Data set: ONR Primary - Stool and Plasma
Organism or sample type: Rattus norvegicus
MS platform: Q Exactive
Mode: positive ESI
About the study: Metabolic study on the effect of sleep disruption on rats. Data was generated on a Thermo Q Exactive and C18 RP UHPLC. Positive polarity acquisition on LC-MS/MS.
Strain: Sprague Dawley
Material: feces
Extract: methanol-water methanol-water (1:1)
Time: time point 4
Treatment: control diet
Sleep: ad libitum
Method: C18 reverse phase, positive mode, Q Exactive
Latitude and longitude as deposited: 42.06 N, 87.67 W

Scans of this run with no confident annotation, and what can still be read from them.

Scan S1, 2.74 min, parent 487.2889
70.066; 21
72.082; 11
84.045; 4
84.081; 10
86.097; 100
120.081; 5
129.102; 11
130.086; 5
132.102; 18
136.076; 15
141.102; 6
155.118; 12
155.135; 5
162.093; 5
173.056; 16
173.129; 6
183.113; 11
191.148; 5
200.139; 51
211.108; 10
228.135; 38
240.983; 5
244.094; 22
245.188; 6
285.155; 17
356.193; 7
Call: Small ions: 173.129 C8H17N2O2+, 173.056 C6H9N2O4+, 155.118 C8H15N2O+, 141.102 C7H13N2O+, 136.076 C8H10NO+, 132.102 C6H14NO2+, 130.086 C6H12NO2+, 129.102 C6H13N2O+, 120.081 C8H10N+, 86.097 C5H12N+, 84.081 C5H10N+. Often a marker: 136.076 (tyrosine immonium), 86.097 (leucine or isoleucine immonium); isomers are possible.

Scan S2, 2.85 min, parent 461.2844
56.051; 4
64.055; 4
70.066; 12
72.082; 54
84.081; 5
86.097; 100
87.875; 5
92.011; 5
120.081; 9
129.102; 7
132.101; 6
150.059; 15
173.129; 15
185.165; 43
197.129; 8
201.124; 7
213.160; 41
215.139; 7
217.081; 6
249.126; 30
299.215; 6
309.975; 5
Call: Small ions: 173.129 C8H17N2O2+, 129.102 C6H13N2O+, 120.081 C8H10N+, 86.097 C5H12N+, 84.081 C5H10N+, 70.066 C4H8N+. Often a marker: 86.097 (leucine or isoleucine immonium); isomers are possible.

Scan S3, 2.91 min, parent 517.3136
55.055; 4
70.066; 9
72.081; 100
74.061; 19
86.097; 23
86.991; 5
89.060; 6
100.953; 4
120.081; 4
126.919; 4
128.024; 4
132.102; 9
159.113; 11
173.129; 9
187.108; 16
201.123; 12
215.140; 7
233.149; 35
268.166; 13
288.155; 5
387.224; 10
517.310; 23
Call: Small ions: 173.129 C8H17N2O2+, 159.113 C7H15N2O2+, 89.060 C4H9O2+, 86.097 C5H12N+, 74.061 C3H8NO+, 72.081 C4H10N+. Often a marker: 86.097 (leucine or isoleucine immonium); isomers are possible.

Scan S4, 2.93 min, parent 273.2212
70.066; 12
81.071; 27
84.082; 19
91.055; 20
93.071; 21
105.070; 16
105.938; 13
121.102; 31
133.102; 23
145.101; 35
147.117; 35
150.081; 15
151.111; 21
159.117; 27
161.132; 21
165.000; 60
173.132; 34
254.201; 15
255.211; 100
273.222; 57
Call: Precursor loses H2O to 255.211. Small ions: 173.132 C13H17+, 161.132 C12H17+, 159.117 C12H15+, 145.101 C11H13+, 133.102 C10H13+, 121.102 C9H13+, 105.070 C8H9+, 93.071 C7H9+, 91.055 C7H7+. Often a marker: 91.055 (benzyl or tropylium); isomers are possible.

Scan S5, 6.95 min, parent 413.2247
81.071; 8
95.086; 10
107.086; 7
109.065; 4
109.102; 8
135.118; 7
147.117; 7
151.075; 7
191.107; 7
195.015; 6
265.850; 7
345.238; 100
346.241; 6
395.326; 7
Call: Small ions: 147.117 C11H15+, 135.118 C10H15+, 109.102 C8H13+, 107.086 C8H11+, 95.086 C7H11+, 81.071 C6H9+. Tentative formulas, best first: C24H33N2O2S+ (88% of fragment height).
